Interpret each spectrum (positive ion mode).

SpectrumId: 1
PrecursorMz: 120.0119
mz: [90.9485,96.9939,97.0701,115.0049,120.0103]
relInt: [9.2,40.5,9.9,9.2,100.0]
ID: Composition C3H6NO2S+; not identified further. A better scan would help confirm this. Retention 0.6 min.

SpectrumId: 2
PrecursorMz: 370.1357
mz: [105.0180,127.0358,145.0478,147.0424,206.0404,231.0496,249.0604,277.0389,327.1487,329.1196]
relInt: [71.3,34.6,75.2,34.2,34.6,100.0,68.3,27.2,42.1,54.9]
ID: Composition C13H24NO11+; not identified further. A better scan would help confirm this. Much of the strong signal is not assigned to this ion. Retention 1.4 min.

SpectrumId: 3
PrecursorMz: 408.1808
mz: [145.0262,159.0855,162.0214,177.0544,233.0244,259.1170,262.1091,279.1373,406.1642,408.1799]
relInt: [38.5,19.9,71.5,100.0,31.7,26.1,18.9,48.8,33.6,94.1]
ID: [M+H]+ of C16H29N3O7S; a weak lead is CCCC(CCO)SCC(NC(=O)CCC(N)C(=O)O)C(=O)NCC(=O)O or something close to it. Retention 1.8 min.
Peak formulas, by exact mass: m/z 162.0214 C5H8NO3S+ | m/z 177.0544 C10H9O3+ | m/z 233.0244 C7H9N2O5S+ | m/z 259.1170 C12H19O6+ | m/z 279.1373 C11H23N2O4S+ | m/z 408.1799 C16H30N3O7S+ (precursor)
Possible structures for C16H29N3O7S [M+H]+ (probability): 0.22 CCCC(CCO)SCC(NC(=O)CCC(N)C(=O)O)C(=O)NCC(=O)O | 0.78 other

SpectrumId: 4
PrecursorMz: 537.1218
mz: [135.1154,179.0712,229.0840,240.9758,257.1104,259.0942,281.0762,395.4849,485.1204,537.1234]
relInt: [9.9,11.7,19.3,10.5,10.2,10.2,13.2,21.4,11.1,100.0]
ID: Composition C22H26NaO14+; not identified further. Another ion of the same compound would help confirm this. Retention 1.9 min.

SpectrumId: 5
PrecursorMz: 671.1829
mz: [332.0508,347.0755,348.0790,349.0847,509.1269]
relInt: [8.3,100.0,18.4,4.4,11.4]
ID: Likely formula C29H34O18 ([M+H]+, ion C29H35O18+). Class: Flavonoids. Retention 2.2 min.
Peak formulas, by exact mass: m/z 347.0755 C17H15O8+ | m/z 509.1269 C23H25O13+
Possible structures for C29H34O18 [M+H]+ (probability): 0.08 COc1cc(-c2oc3cc(O)c(OC)c(O)c3c(=O)c2OC2OC(COC3OC(CO)C(O)C(O)C3O)C(O)C(O)C2O)ccc1O | 0.03 Limocitrin 3-O-sophoroside, COc1cc(-c2oc3c(OC)c(O)cc(O)c3c(=O)c2OC2OC(CO)C(O)C(O)C2OC2OC(CO)C(O)C(O)C2O)ccc1O | 0.03 COc1cc(-c2oc3c(OC)c(O)cc(O)c3c(=O)c2OC2OC(COC3OC(CO)C(O)C(O)C3O)C(O)C(O)C2O)ccc1O (in silico) | 0.86 other

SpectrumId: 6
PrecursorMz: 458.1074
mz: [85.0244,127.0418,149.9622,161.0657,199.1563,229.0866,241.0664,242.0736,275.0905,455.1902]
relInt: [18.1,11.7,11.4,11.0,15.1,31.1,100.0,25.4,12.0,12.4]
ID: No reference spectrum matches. No formula scored well. Retention 2.5 min.

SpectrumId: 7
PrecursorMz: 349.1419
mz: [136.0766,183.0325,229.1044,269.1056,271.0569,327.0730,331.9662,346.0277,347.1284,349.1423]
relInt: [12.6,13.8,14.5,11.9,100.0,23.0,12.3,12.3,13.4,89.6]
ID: Ion formula probably C20H22NaO4+. Another ion of the same compound would help confirm this. Much of the strong signal is not assigned to this ion. Retention 2.7 min.

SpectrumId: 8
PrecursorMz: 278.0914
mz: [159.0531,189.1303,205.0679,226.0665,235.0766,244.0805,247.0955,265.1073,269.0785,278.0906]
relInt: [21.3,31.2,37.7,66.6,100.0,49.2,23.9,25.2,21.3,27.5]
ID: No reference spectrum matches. No formula scored well. Retention 3.5 min.

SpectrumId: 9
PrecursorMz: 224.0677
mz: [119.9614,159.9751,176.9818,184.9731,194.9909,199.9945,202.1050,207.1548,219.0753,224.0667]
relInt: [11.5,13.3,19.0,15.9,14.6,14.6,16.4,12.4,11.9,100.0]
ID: Composition C12H11NNaO2+; not identified further. Another ion of the same compound would help confirm this. Much of the strong signal is not assigned to this ion. Retention 4.1 min.

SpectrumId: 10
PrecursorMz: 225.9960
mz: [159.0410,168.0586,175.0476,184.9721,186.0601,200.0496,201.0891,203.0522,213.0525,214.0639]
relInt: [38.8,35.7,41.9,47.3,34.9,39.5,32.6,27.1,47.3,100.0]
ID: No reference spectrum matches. No formula scored well. Retention 4.7 min.

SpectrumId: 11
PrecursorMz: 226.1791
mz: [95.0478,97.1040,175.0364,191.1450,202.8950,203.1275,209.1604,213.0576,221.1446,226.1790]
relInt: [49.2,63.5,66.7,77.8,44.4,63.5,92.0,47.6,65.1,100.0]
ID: Ion formula probably C13H24NO2+. A better scan would help confirm this. Much of the strong signal is not assigned to this ion. Retention 10.0 min.

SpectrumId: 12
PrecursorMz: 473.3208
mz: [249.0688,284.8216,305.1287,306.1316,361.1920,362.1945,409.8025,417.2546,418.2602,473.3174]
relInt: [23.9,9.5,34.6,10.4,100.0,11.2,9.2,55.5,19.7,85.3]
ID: Likely formula C29H45O3P ([M+H]+, ion C29H46O3P+). Retention 11.5 min.
Peak formulas, by exact mass: m/z 305.1287 C17H22O3P+ | m/z 361.1920 C21H30O3P+ | m/z 417.2546 C25H38O3P+ loss of C4H8 | m/z 473.3174 C29H46O3P+ (precursor)
Possible structures for C29H45O3P [M+H]+ (probability): 0.25 CC(C)(C)c1ccc(OP(C)(=O)Oc2ccc(C(C)(C)C)cc2C(C)(C)C)c(C(C)(C)C)c1 | 0.14 bis(2,4-ditert-butylphenyl) methyl phosphite, COP(Oc1ccc(C(C)(C)C)cc1C(C)(C)C)Oc1ccc(C(C)(C)C)cc1C(C)(C)C | 0.11 Cc1cc(C(C)(C)C)c(OP(O)Oc2ccc(C(C)(C)C)cc2C(C)(C)C)c(C(C)(C)C)c1 | 0.50 other

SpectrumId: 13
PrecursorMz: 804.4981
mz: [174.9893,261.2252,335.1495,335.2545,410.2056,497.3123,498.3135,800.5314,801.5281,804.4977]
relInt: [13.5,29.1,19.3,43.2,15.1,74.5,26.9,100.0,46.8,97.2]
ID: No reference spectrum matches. No formula scored well. Retention 12.1 min.

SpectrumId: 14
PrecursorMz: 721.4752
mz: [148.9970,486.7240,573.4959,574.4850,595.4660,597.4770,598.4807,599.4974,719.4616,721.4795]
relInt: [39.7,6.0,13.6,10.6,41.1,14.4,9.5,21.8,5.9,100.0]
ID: Ion formula probably C41H70O8P+. A better scan would help confirm this. Retention 12.6 min.

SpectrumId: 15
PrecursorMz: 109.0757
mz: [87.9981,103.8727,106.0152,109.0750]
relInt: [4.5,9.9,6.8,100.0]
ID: Ion formula probably C6H9N2+. Retention 14.4 min.

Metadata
Organism or sample type: Citrus sinensis
Instrument: maXis 4G
Preparation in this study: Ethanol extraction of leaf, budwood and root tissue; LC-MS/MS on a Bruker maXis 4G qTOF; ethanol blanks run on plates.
Extract: ethanol
Title: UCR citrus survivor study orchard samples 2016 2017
